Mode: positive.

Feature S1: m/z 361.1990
361.200 100 C16H29N2O7+ (precursor)
359.226 40
183.117 36 C14H15+
116.070 35 C5H10NO2+
246.137 34 C11H20NO5+
225.162 25 C12H21N2O2+
341.218 24
86.096 24 C5H12N+
117.038 24
245.135 24
182.127 23
200.136 23
232.120 21 C10H18NO5+
132.103 20 C6H14NO2+
Interpretation: Best ion formula, uncertain: C16H29N2O7+. A better scan would help confirm this. It comes off at 132 s.

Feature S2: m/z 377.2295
323.199 100 C17H27N2O4+ loss of 3 H2O
377.232 72 C17H33N2O7+ (precursor)
200.131 62 C10H18NO3+
116.072 46 C5H10NO2+
86.097 38 C5H12N+
359.218 38 C17H31N2O6+ loss of H2O
341.211 38 C17H29N2O5+ loss of 2 H2O
375.199 37
164.108 31 C10H14NO+
120.080 27 C8H10N+
201.132 20
150.058 17 C8H8NO2+
182.123 17
129.102 17 C6H13N2O+
Interpretation: C17H33N2O7+; most likely C17H32N2O7 as [M+H]+. No structure assigned. A better scan would help confirm this. It comes off at 136 s.

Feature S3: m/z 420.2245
420.224 100 C20H30N5O5+ (precursor)
418.228 25
130.052 16 C5H8NO3+
116.071 14 C5H10NO2+
136.076 12 C8H10NO+
142.100 12 C6H12N3O+
86.096 10 C5H12N+
213.126 9 C10H17N2O3+
201.122 7
159.094 7 C10H11N2+
169.100 6 C8H13N2O2+
218.120 5 C13H16NO2+
260.142 5 C14H18N3O2+
217.141 5
Interpretation: C20H30N5O5+; most likely C20H29N5O5 as [M+H]+. No structure assigned. A better scan would help confirm this. It comes off at 133 s.
Candidates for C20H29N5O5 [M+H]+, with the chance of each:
NC(N)=NCCCCC(=O)NC(Cc1ccc(O)cc1)C(=O)N1CCCC1C(=O)O (in silico) 0.16
none of these 0.84

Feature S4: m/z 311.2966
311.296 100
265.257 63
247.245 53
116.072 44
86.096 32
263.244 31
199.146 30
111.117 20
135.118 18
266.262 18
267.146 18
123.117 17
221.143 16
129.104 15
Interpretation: Losses from the precursor: C2H6O to 265.257. Small ions: 111.117 C8H15+, 86.096 C5H12N+. Commonly read as 86.096 (leucine or isoleucine immonium), though other structures fit. It comes off at 129 s.

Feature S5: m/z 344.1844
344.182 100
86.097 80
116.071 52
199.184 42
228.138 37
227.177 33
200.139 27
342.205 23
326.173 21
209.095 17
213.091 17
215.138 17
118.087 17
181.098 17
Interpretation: Losses from the precursor: H2O to 326.173. Small ions: 118.087 C5H12NO2+, 116.071 C5H10NO2+, 86.097 C5H12N+. Commonly read as 86.097 (leucine or isoleucine immonium), though other structures fit. It comes off at 126 s.

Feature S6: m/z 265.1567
265.157 100 C14H21N2O3+ (precursor)
120.082 44 C8H10N+
248.127 25 C14H18NO3+ loss of NH3
166.091 24
86.096 18 C5H12N+
100.077 12 C5H10NO+
202.121 11
116.070 11 C5H10NO2+
121.085 9
118.089 9 C5H12NO2+
246.098 8
263.143 7
176.092 7
106.050 6 C3H8NO3+
Interpretation: Best ion formula, uncertain: C14H21N2O3+. Class: Carboxylic acids and derivatives. It comes off at 131 s.
Candidates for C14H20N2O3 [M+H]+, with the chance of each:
2-(5-aminopentanoylamino)-3-phenylpropanoic acid, NCCCCC(=O)NC(Cc1ccccc1)C(=O)O 0.20
2-(4-aminopentanoylamino)-3-phenylpropanoic acid, CC(N)CCC(=O)NC(Cc1ccccc1)C(=O)O 0.15
none of these 0.65

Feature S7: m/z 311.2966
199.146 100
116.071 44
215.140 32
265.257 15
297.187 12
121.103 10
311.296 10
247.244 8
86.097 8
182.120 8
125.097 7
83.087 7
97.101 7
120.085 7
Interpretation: Composition C20H39O2+; not identified further. A better scan would help confirm this. Much of the strong signal is not assigned to this ion. It comes off at 125 s.

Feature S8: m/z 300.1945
116.072 100 C5H10NO2+
86.096 41 C5H12N+
300.195 34 C14H26N3O4+ (precursor)
157.136 28 C8H17N2O+
185.130 24 C9H17N2O2+
141.104 20 C7H13N2O+
227.179 19 C12H23N2O2+ loss of C2H3NO2
199.183 15 C11H23N2O+
169.099 15 C8H13N2O2+
189.124 12 C8H17N2O3+
211.146 10 C11H19N2O2+ loss of C3H7NO2
283.171 9
117.074 8
298.165 8
Interpretation: C14H26N3O4+; most likely C14H25N3O4 as [M+H]+. No structure assigned. Class: Carboxylic acids and derivatives. It comes off at 127 s.
Candidates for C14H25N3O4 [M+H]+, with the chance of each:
Leu-Ala-Pro, CC(C)CC(N)C(=O)NC(C)C(=O)N1CCCC1C(=O)O 0.21
Ile-Ala-Pro, CCC(C)C(N)C(=O)NC(C)C(=O)N1CCCC1C(=O)O 0.14
Ala-Ile-Pro, CCC(C)C(NC(=O)C(C)N)C(=O)N1CCCC1C(=O)O 0.11
Ala-Leu-Pro, CC(C)CC(NC(=O)C(C)N)C(=O)N1CCCC1C(=O)O 0.09
none of these 0.45

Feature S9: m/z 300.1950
86.097 100 C5H12N+
116.072 89 C5H10NO2+
300.194 87 C14H26N3O4+ (precursor)
227.179 49 C12H23N2O2+ loss of C2H3NO2
157.136 42 C8H17N2O+
141.101 22
169.101 19 C13H13+
283.179 18
126.057 17 C6H8NO2+
229.161 16
197.133 14
255.135 14 C12H19N2O4+ loss of C2H7N
173.131 14 C8H17N2O2+
282.175 13
Interpretation: Best ion formula, uncertain: C14H26N3O4+. It comes off at 126 s.
Candidates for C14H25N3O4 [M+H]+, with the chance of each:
Leu-Ala-Pro, CC(C)CC(N)C(=O)NC(C)C(=O)N1CCCC1C(=O)O 0.21
Ala-Ile-Pro, CCC(C)C(NC(=O)C(C)N)C(=O)N1CCCC1C(=O)O 0.11
Ile-Ala-Pro, CCC(C)C(N)C(=O)NC(C)C(=O)N1CCCC1C(=O)O 0.11
Ala-Leu-Pro, CC(C)CC(NC(=O)C(C)N)C(=O)N1CCCC1C(=O)O 0.09
none of these 0.48

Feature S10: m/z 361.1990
361.198 100 C16H29N2O7+ (precursor)
232.121 31 C10H18NO5+
245.133 20 C14H17N2O2+
246.136 20 C11H20NO5+
117.037 19
116.072 17 C5H10NO2+
359.223 17
132.103 16 C6H14NO2+
86.097 14 C5H12N+
341.217 13
225.164 12 C12H21N2O2+
342.204 12
129.102 11 C6H13N2O+
229.122 9
Interpretation: Best ion formula, uncertain: C16H29N2O7+. A better scan would help confirm this. It comes off at 134 s.

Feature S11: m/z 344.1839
344.185 100 C15H26N3O6+ (precursor)
86.097 56 C5H12N+
227.178 43 C12H23N2O2+
116.073 42 C5H10NO2+
200.140 36 C9H18N3O2+
228.139 34 C10H18N3O3+
213.089 24 C9H13N2O4+
342.199 24
215.141 23 C10H19N2O3+
326.173 23 C15H24N3O5+ loss of H2O
209.094 22 C10H13N2O3+
229.157 21 C11H21N2O3+
280.166 19 C14H22N3O3+ loss of CH2O2 + H2O
129.104 19 C6H13N2O+
Interpretation: Best ion formula, uncertain: C15H26N3O6+. A better scan would help confirm this. It comes off at 125 s.
Candidates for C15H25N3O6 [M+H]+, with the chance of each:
Asp-Pro-Ile, CCC(C)C(NC(=O)C1CCCN1C(=O)C(N)CC(=O)O)C(=O)O 0.14
Asp-Pro-Leu, CC(C)CC(NC(=O)C1CCCN1C(=O)C(N)CC(=O)O)C(=O)O 0.04
none of these 0.82

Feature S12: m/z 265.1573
120.082 100 C8H10N+
265.154 40 C14H21N2O3+ (precursor)
86.097 18 C5H12N+
124.076 16 C7H10NO+
121.086 9
130.086 6 C6H12NO2+
248.130 6 C14H18NO3+ loss of NH3
129.106 6
152.069 5
171.112 5
231.100 5
247.142 5
143.117 4
116.070 4 C5H10NO2+
Interpretation: C14H21N2O3+; most likely C14H20N2O3 as [M+H]+. No structure assigned. Class: Carboxylic acids and derivatives. It comes off at 126 s.

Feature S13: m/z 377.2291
323.199 100 C17H27N2O4+ loss of 3 H2O
377.228 85 C17H33N2O7+ (precursor)
341.207 47 C17H29N2O5+ loss of 2 H2O
116.071 46 C5H10NO2+
359.219 41 C17H31N2O6+ loss of H2O
200.131 39 C10H18NO3+
86.096 21 C5H12N+
375.184 21
129.100 18
164.111 17
182.120 17 C10H16NO2+
218.140 17 C10H20NO4+
229.123 15
324.198 15
Interpretation: C17H33N2O7+; most likely C17H32N2O7 as [M+H]+. No structure assigned. It comes off at 133 s.

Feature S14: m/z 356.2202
356.219 100 C17H30N3O5+ (precursor)
310.214 22 C16H28N3O3+ loss of CH2O2
156.079 15
110.072 13 C5H8N3+
116.072 11 C5H10NO2+
86.096 10 C5H12N+
229.156 6 C11H21N2O3+
197.132 5 C15H17+
243.139 5 C16H19O2+
214.157 4 C10H20N3O2+
340.182 4
136.075 4
201.127 4
354.157 4
Interpretation: Best ion formula, uncertain: C17H30N3O5+. A better scan would help confirm this. It comes off at 128 s.

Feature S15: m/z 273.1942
273.195 100 C12H25N4O3+ (precursor)
160.109 34 C6H14N3O2+
168.140 16 C10H18NO+
214.148 14 C11H20NO3+ loss of CH5N3
86.098 5 C5H12N+
228.125 4
254.121 4
203.117 4 C7H15N4O3+ loss of C5H10
116.073 3 C5H10NO2+
171.058 3
175.121 3 C6H15N4O2+ loss of C6H10O
84.080 3 C5H10N+
164.122 3
215.149 3
Interpretation: C12H25N4O3+; most likely C12H24N4O3 as [M+H]+. No structure assigned. Class: Carboxylic acids and derivatives. A better scan would help confirm this. It comes off at 135 s.
Candidates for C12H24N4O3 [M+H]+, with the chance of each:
CCC(C)C(NC(=O)CCCCNC(=N)N)C(=O)O (in silico) 0.10
CC(C)CC(NC(=O)CCCCNC(=N)N)C(=O)O (in silico) 0.06
none of these 0.84

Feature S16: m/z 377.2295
377.228 100 C17H33N2O7+ (precursor)
323.199 98 C17H27N2O4+ loss of 3 H2O
359.219 46 C17H31N2O6+ loss of H2O
86.096 40 C5H12N+
341.209 36 C17H29N2O5+ loss of 2 H2O
375.179 36
200.130 35 C10H18NO3+
166.124 33 C10H16NO+
116.073 28 C5H10NO2+
182.120 27 C10H16NO2+
164.109 25 C10H14NO+
245.191 25 C12H25N2O3+
218.141 21 C10H20NO4+
201.130 21 C14H17O+
Interpretation: C17H33N2O7+; most likely C17H32N2O7 as [M+H]+. No structure assigned. A better scan would help confirm this. It comes off at 135 s.

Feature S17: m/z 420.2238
420.225 100 C20H30N5O5+ (precursor)
142.098 18 C6H12N3O+
130.050 17 C5H8NO3+
116.072 14 C5H10NO2+
418.237 13
136.078 9 C8H10NO+
86.096 9 C5H12N+
260.143 9
218.120 8 C13H16NO2+
120.083 8 C8H10N+
305.164 8 C15H21N4O3+
129.103 7 C6H13N2O+
217.136 7 C13H17N2O+
130.090 5
Interpretation: C20H30N5O5+; most likely C20H29N5O5 as [M+H]+. No structure assigned. Class: Carboxylic acids and derivatives. A better scan would help confirm this. It comes off at 132 s.
Candidates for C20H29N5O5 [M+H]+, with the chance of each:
NC(N)=NCCCCC(=O)NC(Cc1ccc(O)cc1)C(=O)N1CCCC1C(=O)O (in silico) 0.19
none of these 0.81

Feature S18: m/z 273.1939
273.195 100 C12H25N4O3+ (precursor)
160.110 37 C6H14N3O2+
168.138 15
214.145 14 C11H20NO3+ loss of CH5N3
86.097 14 C5H12N+
84.080 8 C5H10N+
132.104 6 C6H14NO2+
116.071 6 C5H10NO2+
100.077 5 C5H10NO+
257.136 5
112.039 5 C5H6NO2+
129.104 4 C6H13N2O+
131.090 4
213.164 4
Interpretation: C12H25N4O3+; most likely C12H24N4O3 as [M+H]+. No structure assigned. A better scan would help confirm this. It comes off at 133 s.
Candidates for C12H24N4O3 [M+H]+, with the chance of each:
CCC(C)C(NC(=O)CCCCNC(=N)N)C(=O)O (in silico) 0.11
CC(C)CC(NC(=O)CCCCNC(=N)N)C(=O)O (in silico) 0.07
none of these 0.82

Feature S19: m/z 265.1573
120.082 100 C8H10N+
265.156 94 C14H21N2O3+ (precursor)
121.087 24
248.130 22 C14H18NO3+ loss of NH3
116.071 15 C5H10NO2+
86.097 12 C5H12N+
100.074 10
84.081 10 C5H10N+
246.106 10
202.129 8
263.147 8
164.074 7 C9H10NO2+
258.090 7
104.052 6
Interpretation: C14H21N2O3+; most likely C14H20N2O3 as [M+H]+. No structure assigned. Class: Carboxylic acids and derivatives. It comes off at 128 s.

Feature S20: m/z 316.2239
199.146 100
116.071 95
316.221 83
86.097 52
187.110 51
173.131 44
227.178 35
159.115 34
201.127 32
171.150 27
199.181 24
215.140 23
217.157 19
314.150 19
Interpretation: Formula candidates: C15H30N3O4+, score 0.21. Small ions: 116.071 C5H10NO2+, 86.097 C5H12N+. Commonly read as 86.097 (leucine or isoleucine immonium), though other structures fit. It comes off at 131 s.

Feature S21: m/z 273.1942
273.195 100 C12H25N4O3+ (precursor)
160.110 49 C6H14N3O2+
214.149 40
168.140 24 C10H18NO+
86.095 15 C5H12N+
132.102 13 C6H14NO2+
215.145 11
112.080 10
100.076 10 C5H10NO+
147.115 9 C6H15N2O2+
116.068 8
128.109 7 C7H14NO+
142.103 6
110.069 6
Interpretation: C12H25N4O3+; most likely C12H24N4O3 as [M+H]+. No structure assigned. Class: Carboxylic acids and derivatives. A better scan would help confirm this. It comes off at 134 s.
Candidates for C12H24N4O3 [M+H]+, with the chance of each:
CCC(C)C(NC(=O)CCCCNC(=N)N)C(=O)O (in silico) 0.11
CC(C)CC(NC(=O)CCCCNC(=N)N)C(=O)O (in silico) 0.07
none of these 0.82

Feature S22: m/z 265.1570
120.082 100 C8H10N+
265.158 96 C14H21N2O3+ (precursor)
248.128 50 C14H18NO3+ loss of NH3
202.125 28 C13H16NO+ loss of CH5NO2
166.085 20
86.094 18
104.055 17
100.075 13 C5H10NO+
116.072 10 C5H10NO2+
84.080 10 C5H10N+
129.105 10 C6H13N2O+
131.052 9 C9H7O+
200.138 9
143.117 9
Interpretation: C14H21N2O3+; most likely C14H20N2O3 as [M+H]+. No structure assigned. It comes off at 130 s.
Candidates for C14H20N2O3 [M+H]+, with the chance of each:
2-(5-aminopentanoylamino)-3-phenylpropanoic acid, NCCCCC(=O)NC(Cc1ccccc1)C(=O)O 0.14
2-(4-aminopentanoylamino)-3-phenylpropanoic acid, CC(N)CCC(=O)NC(Cc1ccccc1)C(=O)O 0.13
none of these 0.73

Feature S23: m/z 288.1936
86.096 100 C5H12N+
116.071 69 C5H10NO2+
129.104 67 C6H13N2O+
143.117 46 C7H15N2O+
157.096 36
171.114 33 C8H15N2O2+
288.191 26 C13H26N3O4+ (precursor)
84.079 24
244.172 19
147.113 17 C6H15N2O2+
269.140 14
286.180 13
130.121 13
132.104 13 C6H14NO2+
Interpretation: Best ion formula, uncertain: C13H26N3O4+. It comes off at 132 s.
Candidates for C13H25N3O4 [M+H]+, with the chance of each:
Gly-Ile-Val, CCC(C)C(NC(=O)CN)C(=O)NC(C(=O)O)C(C)C 0.14
Gly-Leu-Val, CC(C)CC(NC(=O)CN)C(=O)NC(C(=O)O)C(C)C 0.08
Gly-Val-Leu, CC(C)CC(NC(=O)C(NC(=O)CN)C(C)C)C(=O)O 0.08
Gly-Val-Ile, CCC(C)C(NC(=O)C(NC(=O)CN)C(C)C)C(=O)O 0.06
none of these 0.64

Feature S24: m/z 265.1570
265.158 100 C14H21N2O3+ (precursor)
120.082 73 C8H10N+
166.089 40 C9H12NO2+ loss of C5H9NO
248.131 33 C14H18NO3+ loss of NH3
116.071 16 C5H10NO2+
86.097 16 C5H12N+
249.131 14
100.076 14 C5H10NO+
104.057 14
199.181 12
121.086 12
167.089 11 C13H11+ loss of CH10N2O3
246.101 11
263.174 10
Interpretation: Best ion formula, uncertain: C14H21N2O3+. Class: Carboxylic acids and derivatives. It comes off at 132 s.
Candidates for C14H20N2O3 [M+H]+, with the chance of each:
2-(5-aminopentanoylamino)-3-phenylpropanoic acid, NCCCCC(=O)NC(Cc1ccccc1)C(=O)O 0.38
none of these 0.62

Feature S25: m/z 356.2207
356.220 100 C17H30N3O5+ (precursor)
341.217 30
199.110 27 C9H15N2O3+
116.072 23 C5H10NO2+
354.209 22
132.104 22 C6H14NO2+
229.156 20 C11H21N2O3+
129.103 20 C6H13N2O+
200.141 19 C9H18N3O2+
182.129 17 C9H16N3O+
147.118 17 C11H15+
84.080 16 C5H10N+
175.109 15 C7H15N2O3+
86.096 15 C5H12N+
Interpretation: Best ion formula, uncertain: C17H30N3O5+. A better scan would help confirm this. It comes off at 131 s.

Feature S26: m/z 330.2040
328.224 100
116.072 67 C5H10NO2+
215.140 59 C10H19N2O3+
187.144 50 C9H19N2O2+
311.298 47
330.205 42 C15H28N3O5+ (precursor)
328.187 32
129.105 31 C6H13N2O+
312.688 26
86.095 20 C5H12N+
314.173 20 C14H24N3O5+ loss of CH4
229.158 17 C11H21N2O3+
312.305 17
216.148 15
Interpretation: Composition C15H28N3O5+; not identified further. Class: Carboxylic acids and derivatives. A better scan would help confirm this. It comes off at 124 s.

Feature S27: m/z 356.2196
356.220 100 C17H30N3O5+ (precursor)
310.214 16 C16H28N3O3+ loss of CH2O2
156.080 13
110.072 11 C5H8N3+
86.096 8 C5H12N+
197.130 6 C10H17N2O2+
116.072 6 C5H10NO2+
199.108 4 C9H15N2O3+
341.209 4
229.157 4 C11H21N2O3+
84.080 3 C5H10N+
243.124 3 C12H19O5+
354.157 3
311.204 3
Interpretation: Best ion formula, uncertain: C17H30N3O5+. A better scan would help confirm this. It comes off at 129 s.

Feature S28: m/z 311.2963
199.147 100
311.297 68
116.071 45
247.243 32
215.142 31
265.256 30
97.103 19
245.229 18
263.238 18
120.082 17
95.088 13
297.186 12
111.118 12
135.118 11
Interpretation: Losses from the precursor: C2H6O to 265.256. Small ions: 111.118 C8H15+, 97.103 C7H13+, 95.088 C7H11+. It comes off at 127 s.

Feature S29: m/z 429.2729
429.273 100 C20H37N4O6+ (precursor)
217.121 31 C9H17N2O4+
86.096 19 C5H12N+
116.072 17 C5H10NO2+
215.140 13 C10H19N2O3+
314.211 12 C15H28N3O4+
195.153 11 C11H19N2O+
427.258 11
213.163 10 C11H21N2O2+
286.210 8
150.081 8
213.124 6 C10H17N2O3+
120.081 6 C8H10N+
136.078 6 C8H10NO+
Interpretation: C20H37N4O6+; most likely C20H36N4O6 as [M+H]+. No structure assigned. A better scan would help confirm this. It comes off at 136 s.

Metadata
Sample origin: Mus musculus
MS platform: maXis
Preparation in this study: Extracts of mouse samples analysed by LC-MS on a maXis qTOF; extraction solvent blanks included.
Genotype: Cd8a knockout
Model: MUP-uPA
Data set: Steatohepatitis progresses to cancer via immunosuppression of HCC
